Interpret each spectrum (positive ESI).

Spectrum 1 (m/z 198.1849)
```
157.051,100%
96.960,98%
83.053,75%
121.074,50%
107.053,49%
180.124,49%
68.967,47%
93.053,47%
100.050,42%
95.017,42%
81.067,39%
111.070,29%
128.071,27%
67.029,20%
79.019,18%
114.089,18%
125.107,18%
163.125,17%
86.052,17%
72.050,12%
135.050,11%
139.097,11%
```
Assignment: Tentative composition C12H24NO+. Some main peaks are unassigned, so the spectrum may be mixed. Observed at 7.4 min. Energy setting: 35.

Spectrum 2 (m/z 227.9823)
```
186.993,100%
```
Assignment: Reads as inorganic or metal-containing ion. This scan alone may not settle the call. Observed at 7.3 min. Energy setting: 35.

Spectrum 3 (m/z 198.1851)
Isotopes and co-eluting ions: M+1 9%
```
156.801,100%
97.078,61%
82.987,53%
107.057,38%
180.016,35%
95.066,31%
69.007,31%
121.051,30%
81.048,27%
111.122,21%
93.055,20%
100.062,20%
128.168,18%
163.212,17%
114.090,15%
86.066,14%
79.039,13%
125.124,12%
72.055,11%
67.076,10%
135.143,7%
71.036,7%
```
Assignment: Tentative composition C12H24NO+. Some main peaks are unassigned, so the spectrum may be mixed. Observed at 6.8 min. Energy setting: 35.

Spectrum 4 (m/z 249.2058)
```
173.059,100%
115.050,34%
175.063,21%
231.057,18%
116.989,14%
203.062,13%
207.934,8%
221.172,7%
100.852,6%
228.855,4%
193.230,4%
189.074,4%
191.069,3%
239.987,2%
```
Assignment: Reads as inorganic or metal-containing ion. This scan alone may not settle the call. Observed at 8.0 min. Energy setting: 35.

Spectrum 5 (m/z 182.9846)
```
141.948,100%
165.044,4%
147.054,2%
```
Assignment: Reads as inorganic or metal-containing ion. Observed at 6.9 min. Energy setting: 35.

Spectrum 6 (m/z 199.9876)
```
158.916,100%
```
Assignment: Reads as inorganic or metal-containing ion. This scan alone may not settle the call. Observed at 7.0 min. Energy setting: 35.

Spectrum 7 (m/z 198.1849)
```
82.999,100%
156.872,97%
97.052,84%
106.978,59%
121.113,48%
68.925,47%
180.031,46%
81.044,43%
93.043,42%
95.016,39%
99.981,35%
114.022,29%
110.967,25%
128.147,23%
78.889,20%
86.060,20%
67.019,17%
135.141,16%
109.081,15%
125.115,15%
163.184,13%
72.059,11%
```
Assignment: Tentative composition C12H24NO+. This scan alone may not settle the call. Some main peaks are unassigned, so the spectrum may be mixed. Observed at 7.8 min. Energy setting: 35.

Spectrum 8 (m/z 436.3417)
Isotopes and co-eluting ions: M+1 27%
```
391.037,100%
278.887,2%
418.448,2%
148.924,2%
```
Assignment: Tentative composition C26H46NO4+. Some main peaks are unassigned, so the spectrum may be mixed. Observed at 7.9 min. Energy setting: 35.

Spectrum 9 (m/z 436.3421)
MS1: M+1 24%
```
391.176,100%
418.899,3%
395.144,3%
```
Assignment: Tentative composition C26H46NO4+. Some main peaks are unassigned, so the spectrum may be mixed. Observed at 6.7 min. Energy setting: 35.

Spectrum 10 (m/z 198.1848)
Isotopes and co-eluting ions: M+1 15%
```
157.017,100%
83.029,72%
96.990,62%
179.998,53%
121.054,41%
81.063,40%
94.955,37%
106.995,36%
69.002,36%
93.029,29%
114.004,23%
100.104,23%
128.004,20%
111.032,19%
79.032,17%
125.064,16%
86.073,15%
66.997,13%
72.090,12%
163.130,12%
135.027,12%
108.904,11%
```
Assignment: Tentative composition C12H24NO+. This scan alone may not settle the call. Some main peaks are unassigned, so the spectrum may be mixed. Observed at 6.2 min. Energy setting: 35.

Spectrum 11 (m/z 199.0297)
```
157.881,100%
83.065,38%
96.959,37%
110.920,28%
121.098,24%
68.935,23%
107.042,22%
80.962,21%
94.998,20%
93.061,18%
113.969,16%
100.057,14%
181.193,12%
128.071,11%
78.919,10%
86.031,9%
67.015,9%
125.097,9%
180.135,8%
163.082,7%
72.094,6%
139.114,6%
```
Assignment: No annotation. Observed at 7.9 min. Energy setting: 35.

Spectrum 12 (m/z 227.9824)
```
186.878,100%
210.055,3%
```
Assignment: Reads as inorganic or metal-containing ion. This scan alone may not settle the call. Observed at 8.2 min. Energy setting: 35.

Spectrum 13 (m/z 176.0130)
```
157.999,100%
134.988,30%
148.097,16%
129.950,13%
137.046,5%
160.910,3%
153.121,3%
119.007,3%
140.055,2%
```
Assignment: Unassigned. Observed at 7.5 min. Energy setting: 35.

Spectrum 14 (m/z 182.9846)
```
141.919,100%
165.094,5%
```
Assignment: Reads as inorganic or metal-containing ion. This scan alone may not settle the call. Observed at 7.6 min. Energy setting: 35.

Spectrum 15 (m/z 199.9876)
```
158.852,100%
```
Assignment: Reads as inorganic or metal-containing ion. Observed at 7.5 min. Energy setting: 35.

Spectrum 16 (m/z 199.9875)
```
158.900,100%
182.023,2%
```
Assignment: Reads as inorganic or metal-containing ion. This scan alone may not settle the call. Observed at 8.0 min. Energy setting: 35.

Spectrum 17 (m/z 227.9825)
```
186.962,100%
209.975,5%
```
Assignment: Reads as inorganic or metal-containing ion. Observed at 6.3 min. Energy setting: 35.

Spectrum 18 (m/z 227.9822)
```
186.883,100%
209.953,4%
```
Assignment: Reads as inorganic or metal-containing ion. This scan alone may not settle the call. Observed at 6.8 min. Energy setting: 35.

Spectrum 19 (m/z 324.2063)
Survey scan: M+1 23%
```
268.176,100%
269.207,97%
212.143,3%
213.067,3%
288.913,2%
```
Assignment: Tentative composition C20H26N3O+. This scan alone may not settle the call. Some main peaks are unassigned, so the spectrum may be mixed. Observed at 7.7 min. Energy setting: 35.

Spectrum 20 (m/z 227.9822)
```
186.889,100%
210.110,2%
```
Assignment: Reads as inorganic or metal-containing ion. This scan alone may not settle the call. Observed at 7.7 min. Energy setting: 35.

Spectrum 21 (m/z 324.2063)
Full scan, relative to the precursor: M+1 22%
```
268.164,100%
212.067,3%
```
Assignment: Tentative composition C20H26N3O+. This scan alone may not settle the call. Some main peaks are unassigned, so the spectrum may be mixed. Observed at 7.6 min. Energy setting: 35.

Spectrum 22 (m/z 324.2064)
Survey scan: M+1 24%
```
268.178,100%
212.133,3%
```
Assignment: Tentative composition C20H26N3O+. This scan alone may not settle the call. Observed at 7.6 min. Energy setting: 35.

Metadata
Listed for the study as a whole: Petroselinum crispum, blank sample
Mass spectrometer: LTQ-FT (Thermo Fisher Scientific)
Sample: organism: Petroselinum crispum; treatment: cultivation shelf grown, 34S labeled; tissue: root; cultivar: Paramount
Data set: LC-MS analysis of parsley
